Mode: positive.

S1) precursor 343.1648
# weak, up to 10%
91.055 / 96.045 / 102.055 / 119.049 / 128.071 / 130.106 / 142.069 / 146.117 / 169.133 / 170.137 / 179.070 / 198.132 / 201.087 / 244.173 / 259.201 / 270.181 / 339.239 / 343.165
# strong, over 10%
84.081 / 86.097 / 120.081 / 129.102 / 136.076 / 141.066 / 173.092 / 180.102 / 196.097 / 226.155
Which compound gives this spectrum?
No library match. Ranked ion formulas (unconfirmed): C19H23N2O4+, score 0.80. The first would be C19H22N2O4 as [M+H]+. Under C19H23N2O4+: fragments: 201.087 C8H13N2O4+, 196.097 C10H14NO3+, 180.102 C10H14NO2+, 179.070 C10H11O3+, 173.092 C7H13N2O3+, 169.133 C9H17N2O+, 146.117 C7H16NO2+, 141.066 C6H9N2O2+, 136.076 C8H10NO+, 129.102 C6H13N2O+, 128.071 C6H10NO2+, 120.081 C8H10N+, 119.049 C8H7O+, 102.055 C4H8NO2+, 96.045 C5H6NO+, 91.055 C7H7+, 86.097 C5H12N+, 84.081 C5H10N+. RT = 4.6 min

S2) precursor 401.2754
# weak, up to 10%
84.045 [C4H6NO+] / 84.081 [C5H10N+] / 104.071 / 116.071 [C5H10NO2+] / 120.081 / 130.086 / 132.102 / 143.118 [C7H15N2O+] / 144.065 / 146.117 [C7H16NO2+] / 157.097 [C7H13N2O2+] / 171.113 / 171.149 / 185.164 / 199.180 / 225.159 / 231.170 / 245.186 [C12H25N2O3+] / 270.181 / 298.212
# strong, over 10%
86.097 [C5H12N+] / 129.102 [C6H13N2O+] / 157.133 [C8H17N2O+] / 185.128 [C9H17N2O2+] / 217.155 [C10H21N2O3+]
What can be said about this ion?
Ion C19H37N4O5+, likely [M+H]+ of C19H36N4O5; structure open. Estimated probability 0.82. RT = 4.6 min

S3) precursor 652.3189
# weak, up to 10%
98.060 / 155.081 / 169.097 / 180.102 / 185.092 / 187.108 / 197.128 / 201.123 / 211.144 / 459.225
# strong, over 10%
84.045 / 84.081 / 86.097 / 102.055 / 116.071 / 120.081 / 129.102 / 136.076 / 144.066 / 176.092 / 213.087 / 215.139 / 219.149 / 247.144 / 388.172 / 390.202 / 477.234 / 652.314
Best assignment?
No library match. Formula: undetermined. Low-mass fragments fit 169.097 C8H13N2O2+, 155.081 C7H11N2O2+, 144.066 C6H10NO3+, 136.076 C8H10NO+, 129.102 C6H13N2O+, 120.081 C8H10N+, 116.071 C5H10NO2+, 102.055 C4H8NO2+, 98.060 C5H8NO+, 86.097 C5H12N+, 84.081 C5H10N+, 84.045 C4H6NO+. Possible markers: 136.076 (tyrosine immonium), 120.081 (phenylalanine immonium), 86.097 (leucine or isoleucine immonium). RT = 4.6 min

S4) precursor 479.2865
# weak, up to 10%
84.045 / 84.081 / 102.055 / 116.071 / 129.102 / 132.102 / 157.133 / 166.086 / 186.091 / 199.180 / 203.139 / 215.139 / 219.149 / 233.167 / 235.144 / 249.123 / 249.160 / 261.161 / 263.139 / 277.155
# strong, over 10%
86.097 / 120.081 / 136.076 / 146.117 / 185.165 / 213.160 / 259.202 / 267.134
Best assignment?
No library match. Formula: undetermined. Low-mass fragments fit 146.117 C7H16NO2+, 136.076 C8H10NO+, 129.102 C6H13N2O+, 120.081 C8H10N+, 116.071 C5H10NO2+, 86.097 C5H12N+, 84.045 C4H6NO+. Possible markers: 136.076 (tyrosine immonium), 120.081 (phenylalanine immonium), 86.097 (leucine or isoleucine immonium). RT = 4.6 min

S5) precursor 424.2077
# weak, up to 10%
153.091 [C9H13O2+] / 173.092 [C7H13N2O3+] / 213.087 [C9H13N2O4+] / 281.149 [C14H21N2O4+] / 305.149 [C16H21N2O4+] / 388.186 [C20H26N3O5+ loss of 2 H2O] / 406.197 [C20H28N3O6+ loss of H2O]
# strong, over 10%
84.045 [C4H6NO+] / 84.081 [C5H10N+] / 86.097 [C5H12N+] / 98.060 [C5H8NO+] / 101.071 [C4H9N2O+] / 116.071 [C5H10NO2+] / 120.081 [C8H10N+] / 129.102 [C6H13N2O+] / 140.071 [C7H10NO2+] / 144.065 [C6H10NO3+] / 168.065 [C8H10NO3+] / 172.097 [C8H14NO3+] / 176.092 [C7H14NO4+] / 180.102 [C10H14NO2+] / 181.097 [C9H13N2O2+] / 185.092 [C8H13N2O3+] / 199.108 [C9H15N2O3+] / 209.092 [C10H13N2O3+] / 217.118 [C9H17N2O4+] / 227.102 [C10H15N2O4+] / 245.112
Which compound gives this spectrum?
Tentative composition C20H30N3O7+. Estimated probability 0.63. RT = 4.7 min

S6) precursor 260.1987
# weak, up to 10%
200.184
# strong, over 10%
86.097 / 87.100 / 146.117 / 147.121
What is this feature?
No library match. Formula: undetermined. Low-mass fragments fit 146.117 C7H16NO2+, 86.097 C5H12N+. Possible markers: 86.097 (leucine or isoleucine immonium). RT = 4.7 min

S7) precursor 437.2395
# weak, up to 10%
84.045 [C4H6NO+] / 84.081 [C5H10N+] / 102.055 / 116.071 [C5H10NO2+] / 121.065 / 136.076 / 143.118 / 144.066 / 146.117 / 163.075 / 173.128 / 187.108 [C8H15N2O3+] / 201.123 / 215.139 / 237.123 / 240.134 / 251.139 [C13H19N2O3+] / 339.086
# strong, over 10%
86.097 [C5H12N+] / 120.081 [C8H10N+] / 129.102 [C6H13N2O+] / 131.082 [C5H11N2O2+] / 159.076 [C6H11N2O3+] / 159.113 [C7H15N2O2+] / 180.102 [C10H14NO2+] / 213.123 [C10H17N2O3+] / 258.145 [C11H20N3O4+] / 279.170 [C15H23N2O3+]
Annotation?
Ion C21H33N4O6+, likely [M+H]+ of C21H32N4O6; structure open. Estimated probability 0.79. RT = 4.7 min

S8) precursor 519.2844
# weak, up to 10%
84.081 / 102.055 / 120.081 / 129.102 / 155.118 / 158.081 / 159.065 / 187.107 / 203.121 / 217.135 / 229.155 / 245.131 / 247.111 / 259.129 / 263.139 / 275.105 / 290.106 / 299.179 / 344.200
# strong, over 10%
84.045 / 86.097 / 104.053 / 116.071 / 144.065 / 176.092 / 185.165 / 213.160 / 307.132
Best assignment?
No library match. Formula: undetermined. Low-mass fragments fit 158.081 C7H12NO3+, 144.065 C6H10NO3+, 120.081 C8H10N+, 116.071 C5H10NO2+, 86.097 C5H12N+, 84.045 C4H6NO+. Possible markers: 86.097 (leucine or isoleucine immonium). RT = 4.9 min

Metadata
Source given for the study: environmental samples
Acquired on: Q Exactive
Method: IODA acquisition, positive mode
Material: seawater dissolved organic matter
Dataset: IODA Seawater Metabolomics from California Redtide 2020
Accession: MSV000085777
